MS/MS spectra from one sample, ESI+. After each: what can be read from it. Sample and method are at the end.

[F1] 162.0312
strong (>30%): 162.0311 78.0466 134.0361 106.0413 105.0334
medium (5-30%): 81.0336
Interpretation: Ranked ion formulas (unconfirmed): C6H9ClNO2+ 0.20. Mass differences fit CO to 134.0361. Fragments with one fitting formula: 81.0336 C5H5O+. Retention 1.7 min.

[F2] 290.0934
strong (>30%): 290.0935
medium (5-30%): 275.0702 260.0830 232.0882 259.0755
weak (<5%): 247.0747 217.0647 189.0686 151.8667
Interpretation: Ranked ion formulas (unconfirmed): C16H17ClNO2+ 0.38. Mass differences fit CH2O to 260.0830. Retention 2.2 min.

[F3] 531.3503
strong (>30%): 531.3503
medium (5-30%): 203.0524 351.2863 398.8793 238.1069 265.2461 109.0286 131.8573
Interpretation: Mass differences fit C6H12O6 to 351.2863. Fragments with one fitting formula: 109.0286 C6H5O2+. Retention 4.4 min.

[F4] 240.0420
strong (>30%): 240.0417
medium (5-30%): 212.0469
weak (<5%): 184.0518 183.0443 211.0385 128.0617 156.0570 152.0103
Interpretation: Ranked ion formulas (unconfirmed): C11H11ClNO3+ 0.32. Mass differences fit CO to 212.0469. Retention 5.6 min.

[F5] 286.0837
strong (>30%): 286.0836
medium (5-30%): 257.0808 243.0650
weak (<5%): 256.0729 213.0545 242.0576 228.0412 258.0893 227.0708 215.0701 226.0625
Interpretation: Ranked ion formulas (unconfirmed): C12H17NO5P+ 0.67; C17H13NNaO2+ 0.10. If right, neutral C12H16NO5P, [M+H]+. Assuming C12H17NO5P+: assigned ions: 258.0893 C11H17NO4P+, 256.0729 C11H15NO4P+, 242.0576 C10H13NO4P+, 228.0412 C9H11NO4P+. Mass differences fit CH2O to 256.0729. Retention 6.0 min.

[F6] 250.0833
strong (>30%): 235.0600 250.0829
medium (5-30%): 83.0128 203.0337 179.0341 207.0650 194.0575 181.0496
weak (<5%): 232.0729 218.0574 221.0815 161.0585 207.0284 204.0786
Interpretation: Ranked ion formulas (unconfirmed): C9H17NO5P+ 0.09. Fragments with one fitting formula: 83.0128 C4H3O2+. Retention 6.7 min.

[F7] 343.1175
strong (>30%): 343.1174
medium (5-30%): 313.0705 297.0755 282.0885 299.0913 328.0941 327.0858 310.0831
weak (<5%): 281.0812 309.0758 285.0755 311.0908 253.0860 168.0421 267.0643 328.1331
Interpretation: C19H19O6+; most likely C19H18O6 as [M+H]+. No structure assigned. (p = 1.00). Retention 7.6 min.
Annotated peaks: 343.1174 C19H19O6+ (precursor); 328.0941 C18H16O6+•; 327.0858 C18H15O6+ loss of CH4; 313.0705 C17H13O6+ loss of C2H6; 311.0908 C18H15O5+ loss of CH4O; 310.0831 C18H14O5+•; 309.0758 C18H13O5+ loss of CH6O; 299.0913 C17H15O5+ loss of C2H4O; 297.0755 C17H13O5+ loss of C2H6O; 285.0755 C16H13O5+ loss of C3H6O; 282.0885 C17H14O4+•; 281.0812 C17H13O4+ loss of C2H6O2; 253.0860 C16H13O3+ loss of C3H6O3
Chance of each structure for C19H18O6 [M+H]+: zapotin, COc1cccc(OC)c1-c1cc(=O)c2c(OC)c(OC)ccc2o1 11%; none of these 89%

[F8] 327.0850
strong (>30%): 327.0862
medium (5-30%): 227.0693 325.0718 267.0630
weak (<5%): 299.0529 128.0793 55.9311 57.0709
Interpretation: Ranked ion formulas (unconfirmed): C18H15O6+ 0.11. Mass differences fit C2H4 to 299.0529, C2H4O2 to 267.0630. Retention 7.6 min.

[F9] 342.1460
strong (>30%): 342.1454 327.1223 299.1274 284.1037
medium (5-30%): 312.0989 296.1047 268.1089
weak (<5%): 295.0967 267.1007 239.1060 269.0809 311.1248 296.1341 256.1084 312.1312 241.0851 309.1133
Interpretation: Ranked ion formulas (unconfirmed): C18H20N3O4+ 0.10. Retention 7.7 min.

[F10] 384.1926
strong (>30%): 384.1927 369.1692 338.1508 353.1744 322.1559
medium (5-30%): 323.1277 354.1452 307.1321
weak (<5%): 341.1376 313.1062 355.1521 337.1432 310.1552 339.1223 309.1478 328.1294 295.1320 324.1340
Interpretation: Ranked ion formulas (unconfirmed): C21H26N3O4+ 0.20. Mass differences fit C2H6O to 338.1508. Retention 7.7 min.

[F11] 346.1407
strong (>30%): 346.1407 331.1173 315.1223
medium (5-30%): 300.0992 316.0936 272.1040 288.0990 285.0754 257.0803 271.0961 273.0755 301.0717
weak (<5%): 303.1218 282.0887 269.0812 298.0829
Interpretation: Ranked ion formulas (unconfirmed): C17H20N3O5+ 0.09. Mass differences fit C2H6O to 300.0992. Retention 7.7 min.

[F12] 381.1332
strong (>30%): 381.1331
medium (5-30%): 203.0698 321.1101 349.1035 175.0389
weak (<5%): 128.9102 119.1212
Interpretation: Tentative composition C22H21O6+. Retention 8.0 min.

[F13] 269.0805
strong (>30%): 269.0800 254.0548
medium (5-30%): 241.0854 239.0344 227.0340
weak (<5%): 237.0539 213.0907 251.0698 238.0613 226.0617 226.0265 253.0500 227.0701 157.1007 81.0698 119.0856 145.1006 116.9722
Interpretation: Ion formula C16H13O4+; adduct and structure open. Retention 10.1 min.

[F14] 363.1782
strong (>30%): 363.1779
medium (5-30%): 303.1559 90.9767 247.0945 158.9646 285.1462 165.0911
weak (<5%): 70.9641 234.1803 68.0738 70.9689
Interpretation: Ion formula C18H28NaO6+; adduct and structure open. Retention 10.2 min.

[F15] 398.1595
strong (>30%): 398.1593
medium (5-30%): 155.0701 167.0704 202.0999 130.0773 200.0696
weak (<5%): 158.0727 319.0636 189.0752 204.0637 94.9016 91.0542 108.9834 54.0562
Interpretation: Tentatively COc1oc(C2CC(=CC(C)=Cc3ccc([N+](=O)[O-])cc3)CO2)c(C)c(=O)c1C (C22H23NO6, [M+H]+). A better scan would help confirm this. (p = 0.65). Retention 10.5 min.
Annotated peaks: 398.1593 C22H24NO6+ (precursor); 200.0696 C12H10NO2+ loss of C10H14O4; 189.0752 C8H13O5+; 167.0704 C9H11O3+; 158.0727 C11H10O+•; 155.0701 C8H11O3+; 130.0773 C10H10+•; 91.0542 C7H7+
Chance of each structure for C22H23NO6 [M+H]+: COc1oc(C2CC(=CC(C)=Cc3ccc([N+](=O)[O-])cc3)CO2)c(C)c(=O)c1C 65%; none of these 35%

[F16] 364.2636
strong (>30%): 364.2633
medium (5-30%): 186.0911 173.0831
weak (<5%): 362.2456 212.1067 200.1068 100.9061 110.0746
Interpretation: Tentatively CCC=CCC=CCC=CCCCCCc1cc(=O)c2ccccc2n1C or a related isomer (C25H33NO, [M+H]+). Class: Quinolines and derivatives. (p = 0.57). Retention 10.7 min.
Annotated peaks: 364.2633 C25H34NO+ (precursor); 212.1067 C14H14NO+ loss of C11H20; 200.1068 C13H14NO+ loss of C12H20; 186.0911 C12H12NO+ loss of C13H22; 173.0831 C11H11NO+•
Chance of each structure for C25H33NO [M+H]+: CCC=CCC=CCC=CCCCCCc1cc(=O)c2ccccc2n1C 57%; none of these 43%

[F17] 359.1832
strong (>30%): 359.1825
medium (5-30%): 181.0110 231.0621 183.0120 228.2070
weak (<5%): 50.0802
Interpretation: Tentative composition C19H28NaO5+. (p = 0.84). Retention 10.7 min.
Annotated peaks: 359.1825 C19H28NaO5+ (precursor); 231.0621 C11H12NaO4+ loss of C8H16O; 181.0110 C6H6NaO5+ loss of C13H22

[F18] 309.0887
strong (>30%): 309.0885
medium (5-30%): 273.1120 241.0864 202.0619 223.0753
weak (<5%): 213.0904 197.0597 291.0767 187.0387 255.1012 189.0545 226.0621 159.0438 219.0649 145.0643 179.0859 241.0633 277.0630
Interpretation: C16H18ClO4+; most likely C16H17ClO4 as [M+H]+. No structure assigned. (p = 0.84). Retention 11.6 min.
Annotated peaks: 309.0885 C16H18ClO4+ (precursor); 277.0630 C15H14ClO3+ loss of CH4O; 273.1120 C16H17O4+ loss of HCl; 255.1012 C16H15O3+ loss of H3ClO; 241.0864 C15H13O3+ loss of CH5ClO; 241.0633 C12H14ClO3+ loss of C4H4O; 223.0753 C15H11O2+ loss of CH7ClO2; 219.0649 C12H11O4+ loss of C4H7Cl; 213.0904 C14H13O2+ loss of C2H5ClO2; 202.0619 C12H10O3+•; 197.0597 C13H9O2+ loss of C3H9ClO2; 189.0545 C11H9O3+ loss of C5H9ClO; 187.0387 C11H7O3+ loss of C5H11ClO; 179.0859 C14H11+ loss of C2H7ClO4; 159.0438 C10H7O2+ loss of C6H11ClO2; 145.0643 C10H9O+ loss of C6H9ClO3

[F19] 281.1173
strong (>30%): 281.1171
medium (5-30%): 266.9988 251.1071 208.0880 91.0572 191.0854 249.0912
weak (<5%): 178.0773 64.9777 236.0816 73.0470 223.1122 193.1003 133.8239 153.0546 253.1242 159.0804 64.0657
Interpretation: Mass differences fit CH2O to 251.1071, CH4O to 249.0912. Retention 15.8 min.

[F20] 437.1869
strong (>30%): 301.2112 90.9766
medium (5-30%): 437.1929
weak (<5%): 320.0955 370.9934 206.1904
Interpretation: Ranked ion formulas (unconfirmed): C18H34N2O6PS+ 0.40. Retention 17.0 min.

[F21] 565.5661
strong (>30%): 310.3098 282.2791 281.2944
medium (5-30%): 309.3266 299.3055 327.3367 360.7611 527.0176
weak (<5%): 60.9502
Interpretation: Likely N-[2-(hexadecanoylamino)ethyl]octadecanamide, CCCCCCCCCCCCCCCCCC(=O)NCCNC(=O)CCCCCCCCCCCCCCC or a close isomer (C36H72N2O2, [M+H]+). Class: Fatty Acyls. (p = 0.73). Retention 18.5 min.
Annotated peaks: 327.3367 C20H43N2O+; 310.3098 C20H40NO+; 309.3266 C20H41N2+; 299.3055 C18H39N2O+; 282.2791 C18H36NO+; 281.2944 C18H37N2+
Chance of each structure for C36H72N2O2 [M+H]+: N-[2-(hexadecanoylamino)ethyl]octadecanamide, CCCCCCCCCCCCCCCCCC(=O)NCCNC(=O)CCCCCCCCCCCCCCC 73%; none of these 27%

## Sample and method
Instrument: Q Exactive
Study design: Benchmarking dataset of NIH natural product library plates pooled and run on a Q Exactive. Runs vary in in-source fragmentation energy and MS2 collision energy. No biological groups are compared.
Preparation in this study: Pooled natural product library plates 8, 10, 18, 20 and 28 analysed by LC-MS/MS on a Q Exactive with varying in-source fragmentation energies and ddMS2 collision energies.
Material: NIH natural products library pooled plates 8, 10, 18, 20, 28
Run type: standard
Study: IIN - Benchmarking dataset - NIH Natural Products - Dilutions and in-source fragmentation experiments
Keywords: Benchmarking
